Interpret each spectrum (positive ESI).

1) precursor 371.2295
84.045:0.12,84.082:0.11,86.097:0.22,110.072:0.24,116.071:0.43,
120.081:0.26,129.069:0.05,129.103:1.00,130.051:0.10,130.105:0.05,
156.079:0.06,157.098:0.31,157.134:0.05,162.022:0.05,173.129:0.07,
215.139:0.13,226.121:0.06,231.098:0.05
Best ion formula, uncertain: C17H31N4O5+. Retention time: 3.6 min.

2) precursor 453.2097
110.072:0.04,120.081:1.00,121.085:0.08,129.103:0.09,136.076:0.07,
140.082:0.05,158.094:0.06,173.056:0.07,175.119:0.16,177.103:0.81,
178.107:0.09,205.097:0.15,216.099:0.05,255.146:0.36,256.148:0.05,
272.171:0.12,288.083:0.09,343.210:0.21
By mass alone: 173.056 C6H9N2O4+. Retention time: 3.3 min.

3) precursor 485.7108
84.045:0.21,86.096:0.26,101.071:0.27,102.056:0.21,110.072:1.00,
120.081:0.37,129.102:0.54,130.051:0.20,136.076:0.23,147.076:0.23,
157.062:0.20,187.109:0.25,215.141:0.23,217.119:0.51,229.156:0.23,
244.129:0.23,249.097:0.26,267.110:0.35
By mass alone: 147.076 C5H11N2O3+, 101.071 C4H9N2O+, 86.096 C5H12N+. Often a marker: 86.096 (leucine or isoleucine immonium); isomers are possible. Retention time: 3.2 min.

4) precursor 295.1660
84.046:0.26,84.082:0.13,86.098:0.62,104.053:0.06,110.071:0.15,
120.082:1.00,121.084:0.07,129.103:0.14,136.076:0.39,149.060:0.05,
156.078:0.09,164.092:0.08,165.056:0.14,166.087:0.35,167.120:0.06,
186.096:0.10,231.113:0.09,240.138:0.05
Fragments: 136.076 C8H10NO+, 86.098 C5H12N+. Ion C15H23N2O4+, likely [M+H]+ of C15H22N2O4; structure open. Retention time: 2.9 min.
Structure candidates for C15H22N2O4 [M+H]+, most likely first: 2-(6-aminohexanoylamino)-3-(4-hydroxyphenyl)propanoic acid, NCCCCCC(=O)NC(Cc1ccc(O)cc1)C(=O)O (0.14); H-Leu-Tyr-OH, CC(C)CC(N)C(=O)NC(Cc1ccc(O)cc1)C(=O)O (0.13); Ile-Tyr, CCC(C)C(N)C(=O)NC(Cc1ccc(O)cc1)C(=O)O (0.04); none of these (0.69)

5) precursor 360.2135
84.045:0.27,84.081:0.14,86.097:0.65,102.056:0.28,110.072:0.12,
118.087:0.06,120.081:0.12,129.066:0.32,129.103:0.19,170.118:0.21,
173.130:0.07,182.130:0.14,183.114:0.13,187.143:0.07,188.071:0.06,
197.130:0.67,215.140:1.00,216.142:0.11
Assigned ions: 215.140 C10H19N2O3+, 197.130 C10H17N2O2+, 129.066 C5H9N2O2+, 86.097 C5H12N+. Tentatively Glu-Val-Leu, CC(C)CC(NC(=O)C(NC(=O)C(N)CCC(=O)O)C(C)C)C(=O)O or a related isomer (C16H29N3O6, [M+H]+). Retention time: 3.4 min.
Structure candidates for C16H29N3O6 [M+H]+, most likely first: Glu-Val-Leu, CC(C)CC(NC(=O)C(NC(=O)C(N)CCC(=O)O)C(C)C)C(=O)O (0.11); Glu-Leu-Val, CC(C)CC(NC(=O)C(N)CCC(=O)O)C(=O)NC(C(=O)O)C(C)C (0.09); Glu-Val-Ile, CCC(C)C(NC(=O)C(NC(=O)C(N)CCC(=O)O)C(C)C)C(=O)O (0.04); Glu-Ile-Val, CCC(C)C(NC(=O)C(N)CCC(=O)O)C(=O)NC(C(=O)O)C(C)C (0.04); none of these (0.72)

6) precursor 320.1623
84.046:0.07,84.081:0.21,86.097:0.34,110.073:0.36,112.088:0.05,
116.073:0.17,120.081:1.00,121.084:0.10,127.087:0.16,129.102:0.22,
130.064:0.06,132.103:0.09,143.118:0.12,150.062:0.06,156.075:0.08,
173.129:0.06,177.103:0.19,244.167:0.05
Tentative formulas, best first: C16H22N3O4+ 0.18. By mass alone: 86.097 C5H12N+, 84.081 C5H10N+. Often a marker: 86.097 (leucine or isoleucine immonium), 84.081 (lysine or pipecolate immonium); isomers are possible. Retention time: 3.6 min.

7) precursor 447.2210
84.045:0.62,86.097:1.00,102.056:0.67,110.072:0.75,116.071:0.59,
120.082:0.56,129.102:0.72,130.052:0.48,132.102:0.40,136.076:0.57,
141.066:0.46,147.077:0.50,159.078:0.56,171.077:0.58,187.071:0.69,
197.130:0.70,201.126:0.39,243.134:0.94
By mass alone: 102.056 C4H8NO2+, 86.097 C5H12N+, 84.045 C4H6NO+. Often a marker: 86.097 (leucine or isoleucine immonium), 84.045 (glutamate or glutamine fragment); isomers are possible. Retention time: 3.2 min.

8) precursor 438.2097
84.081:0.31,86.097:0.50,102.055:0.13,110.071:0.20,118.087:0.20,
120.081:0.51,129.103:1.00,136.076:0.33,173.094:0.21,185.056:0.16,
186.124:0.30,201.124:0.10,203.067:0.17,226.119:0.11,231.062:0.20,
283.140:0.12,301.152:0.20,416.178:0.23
Best ion formula, uncertain: C17H32N3O10+. The call may need more than this one scan. Retention time: 3.3 min.

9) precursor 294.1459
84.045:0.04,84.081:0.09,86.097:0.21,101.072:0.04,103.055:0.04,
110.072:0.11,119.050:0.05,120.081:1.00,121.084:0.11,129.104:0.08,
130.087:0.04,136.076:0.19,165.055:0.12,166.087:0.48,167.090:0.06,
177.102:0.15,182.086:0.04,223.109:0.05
Tentatively Ala-Gly-Phe, CC(N)C(=O)NCC(=O)NC(Cc1ccccc1)C(=O)O or a related isomer (C14H19N3O4, [M+H]+). Retention time: 3.2 min.
Structure candidates for C14H19N3O4 [M+H]+, most likely first: Ala-Gly-Phe, CC(N)C(=O)NCC(=O)NC(Cc1ccccc1)C(=O)O (0.36); none of these (0.64)

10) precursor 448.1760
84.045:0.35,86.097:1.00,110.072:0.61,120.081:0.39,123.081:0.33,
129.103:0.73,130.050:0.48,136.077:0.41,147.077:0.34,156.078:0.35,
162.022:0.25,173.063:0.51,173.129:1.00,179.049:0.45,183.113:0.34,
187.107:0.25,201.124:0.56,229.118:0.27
Tentative formulas, best first: C18H30N3O8S+ 0.12. By mass alone: 130.050 C5H8NO3+, 86.097 C5H12N+, 84.045 C4H6NO+. Often a marker: 86.097 (leucine or isoleucine immonium), 84.045 (glutamate or glutamine fragment); isomers are possible. Retention time: 3.4 min.

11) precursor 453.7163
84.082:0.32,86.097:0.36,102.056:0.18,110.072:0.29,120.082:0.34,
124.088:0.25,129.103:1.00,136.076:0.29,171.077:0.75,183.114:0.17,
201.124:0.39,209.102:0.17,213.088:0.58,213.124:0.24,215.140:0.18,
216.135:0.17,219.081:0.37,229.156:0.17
By mass alone: 102.056 C4H8NO2+, 86.097 C5H12N+, 84.082 C5H10N+. Often a marker: 86.097 (leucine or isoleucine immonium), 84.082 (lysine or pipecolate immonium); isomers are possible. Retention time: 3.5 min.

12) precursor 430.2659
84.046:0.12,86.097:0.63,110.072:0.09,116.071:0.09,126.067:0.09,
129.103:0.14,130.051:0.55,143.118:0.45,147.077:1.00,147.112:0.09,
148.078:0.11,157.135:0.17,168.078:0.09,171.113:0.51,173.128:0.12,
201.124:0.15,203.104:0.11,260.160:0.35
Ion C19H36N5O6+, likely [M+H]+ of C19H35N5O6; structure open. Retention time: 3.1 min.

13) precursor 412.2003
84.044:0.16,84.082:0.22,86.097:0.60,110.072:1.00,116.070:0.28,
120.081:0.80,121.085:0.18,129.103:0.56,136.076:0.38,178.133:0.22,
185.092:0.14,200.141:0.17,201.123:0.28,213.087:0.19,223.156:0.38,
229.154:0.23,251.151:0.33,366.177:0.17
By mass alone: 116.070 C5H10NO2+, 86.097 C5H12N+, 84.082 C5H10N+. Often a marker: 84.082 (lysine or pipecolate immonium); isomers are possible. Retention time: 3.6 min.

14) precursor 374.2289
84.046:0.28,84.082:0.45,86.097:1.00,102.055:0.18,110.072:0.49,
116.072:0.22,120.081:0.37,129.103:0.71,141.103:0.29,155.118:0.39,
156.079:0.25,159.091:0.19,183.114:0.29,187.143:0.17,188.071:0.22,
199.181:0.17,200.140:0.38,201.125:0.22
Ion C17H32N3O6+, likely [M+H]+ of C17H31N3O6; structure open. This scan alone may not settle the call. Retention time: 3.4 min.

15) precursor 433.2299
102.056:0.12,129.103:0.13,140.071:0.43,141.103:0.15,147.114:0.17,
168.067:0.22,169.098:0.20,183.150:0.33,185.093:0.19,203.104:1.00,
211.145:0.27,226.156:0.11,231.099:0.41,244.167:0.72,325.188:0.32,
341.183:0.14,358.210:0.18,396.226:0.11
Best ion formula, uncertain: C18H33N4O8+. Retention time: 3.2 min.

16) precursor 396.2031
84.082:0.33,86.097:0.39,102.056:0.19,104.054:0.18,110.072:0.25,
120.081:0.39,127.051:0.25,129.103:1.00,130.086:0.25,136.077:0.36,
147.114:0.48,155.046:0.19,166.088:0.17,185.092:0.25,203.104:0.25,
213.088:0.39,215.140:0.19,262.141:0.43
By mass alone: 136.077 C8H10NO+, 86.097 C5H12N+, 84.082 C5H10N+. Often a marker: 136.077 (tyrosine immonium), 86.097 (leucine or isoleucine immonium), 84.082 (lysine or pipecolate immonium); isomers are possible. Retention time: 3.4 min.

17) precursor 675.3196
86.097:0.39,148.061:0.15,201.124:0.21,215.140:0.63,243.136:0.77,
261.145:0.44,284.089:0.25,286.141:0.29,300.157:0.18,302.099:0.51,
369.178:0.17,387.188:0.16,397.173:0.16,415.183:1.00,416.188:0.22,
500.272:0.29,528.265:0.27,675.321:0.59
Best ion formula, uncertain: C28H47N6O13+. Retention time: 3.5 min.
Structure candidates for C28H46N6O13 [M+H]+, most likely first: CCC(C)C(NC(=O)CN)C(=O)NC(CC(=O)O)C(=O)NC(CCC(=O)O)C(=O)NC(C(=O)NC(CCC(=O)O)C(=O)O)C(C)CC (in silico) (0.12); none of these (0.88)

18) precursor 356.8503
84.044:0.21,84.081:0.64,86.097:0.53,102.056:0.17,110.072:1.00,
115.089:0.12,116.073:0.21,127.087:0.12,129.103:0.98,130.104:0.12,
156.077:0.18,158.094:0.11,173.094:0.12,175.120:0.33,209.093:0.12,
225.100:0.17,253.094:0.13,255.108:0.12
By mass alone: 116.073 C5H10NO2+, 86.097 C5H12N+, 84.081 C5H10N+. Often a marker: 86.097 (leucine or isoleucine immonium), 84.081 (lysine or pipecolate immonium); isomers are possible. Retention time: 3.2 min.

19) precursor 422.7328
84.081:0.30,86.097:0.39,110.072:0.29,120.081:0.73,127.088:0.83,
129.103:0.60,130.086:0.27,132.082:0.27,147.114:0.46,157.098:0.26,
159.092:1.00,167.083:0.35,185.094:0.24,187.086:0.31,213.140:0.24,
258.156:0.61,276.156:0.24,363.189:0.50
By mass alone: 132.082 C9H10N+, 86.097 C5H12N+, 84.081 C5H10N+. Often a marker: 86.097 (leucine or isoleucine immonium), 84.081 (lysine or pipecolate immonium); isomers are possible. Retention time: 3.6 min.

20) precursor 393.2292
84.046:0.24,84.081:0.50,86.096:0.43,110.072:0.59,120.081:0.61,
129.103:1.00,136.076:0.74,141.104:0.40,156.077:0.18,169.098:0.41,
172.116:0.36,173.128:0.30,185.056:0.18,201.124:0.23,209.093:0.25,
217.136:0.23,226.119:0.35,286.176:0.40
By mass alone: 86.096 C5H12N+, 84.081 C5H10N+, 84.046 C4H6NO+. Often a marker: 86.096 (leucine or isoleucine immonium), 84.081 (lysine or pipecolate immonium), 84.046 (glutamate or glutamine fragment); isomers are possible. Retention time: 3.2 min.

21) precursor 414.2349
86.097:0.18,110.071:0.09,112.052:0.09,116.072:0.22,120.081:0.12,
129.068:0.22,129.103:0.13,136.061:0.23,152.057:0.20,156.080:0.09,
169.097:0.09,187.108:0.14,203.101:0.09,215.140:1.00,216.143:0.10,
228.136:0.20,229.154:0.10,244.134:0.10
Peaks explained: 228.136 C10H18N3O3+, 215.140 C10H19N2O3+, 187.108 C8H15N2O3+, 129.068 C5H9N2O2+, 116.072 C5H10NO2+, 86.097 C5H12N+. Ion C18H32N5O6+, likely [M+H]+ of C18H31N5O6; structure open. Retention time: 2.9 min.
Structure candidates for C18H31N5O6 [M+H]+, most likely first: CC(NC(=O)C(N)CCC(N)=O)C(=O)N1CCCC1C(=O)NC(C(=O)O)C(C)C (in silico) (0.08); CC(N)C(=O)NC(CCC(N)=O)C(=O)N1CCCC1C(=O)NC(C(=O)O)C(C)C (in silico) (0.06); none of these (0.86)

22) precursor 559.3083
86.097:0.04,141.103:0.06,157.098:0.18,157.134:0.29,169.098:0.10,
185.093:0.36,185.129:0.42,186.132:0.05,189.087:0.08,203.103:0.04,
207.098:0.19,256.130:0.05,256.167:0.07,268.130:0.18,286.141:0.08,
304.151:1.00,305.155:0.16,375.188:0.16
Ion C24H43N6O9+, likely [M+H]+ of C24H42N6O9; structure open. Retention time: 3.3 min.

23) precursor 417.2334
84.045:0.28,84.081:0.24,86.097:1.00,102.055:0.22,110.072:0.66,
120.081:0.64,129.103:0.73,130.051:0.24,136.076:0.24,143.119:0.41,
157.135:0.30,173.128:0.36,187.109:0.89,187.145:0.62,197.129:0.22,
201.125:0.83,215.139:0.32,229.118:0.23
By mass alone: 86.097 C5H12N+, 84.081 C5H10N+, 84.045 C4H6NO+. Often a marker: 86.097 (leucine or isoleucine immonium), 84.081 (lysine or pipecolate immonium), 84.045 (glutamate or glutamine fragment); isomers are possible. Retention time: 3.6 min.

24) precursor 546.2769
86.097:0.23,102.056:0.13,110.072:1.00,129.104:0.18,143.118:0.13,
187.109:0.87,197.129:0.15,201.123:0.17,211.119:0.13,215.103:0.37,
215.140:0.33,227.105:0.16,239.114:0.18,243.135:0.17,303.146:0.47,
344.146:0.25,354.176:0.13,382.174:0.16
By mass alone: 102.056 C4H8NO2+, 86.097 C5H12N+. Often a marker: 86.097 (leucine or isoleucine immonium); isomers are possible. Retention time: 3.6 min.

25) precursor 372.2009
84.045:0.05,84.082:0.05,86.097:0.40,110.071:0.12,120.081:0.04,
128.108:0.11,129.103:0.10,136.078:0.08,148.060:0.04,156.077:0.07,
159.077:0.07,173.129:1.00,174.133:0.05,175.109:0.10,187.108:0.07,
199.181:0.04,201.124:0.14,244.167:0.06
By mass alone: 136.078 C8H10NO+, 86.097 C5H12N+, 84.082 C5H10N+. Often a marker: 86.097 (leucine or isoleucine immonium); isomers are possible. Retention time: 3.3 min.

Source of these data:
Organism: Kyphosus
Mass spectrometer: maXis
Study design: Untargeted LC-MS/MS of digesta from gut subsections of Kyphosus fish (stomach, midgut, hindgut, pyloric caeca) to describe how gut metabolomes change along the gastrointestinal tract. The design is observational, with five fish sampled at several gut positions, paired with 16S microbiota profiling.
Extract: 50% MeOH/H2O
Method: polar C18, ESI positive, DDA, maXis HD
Gut section: pyloric caeca
Material: gut digesta
Project: Fishgut Samples from Kona June 2019
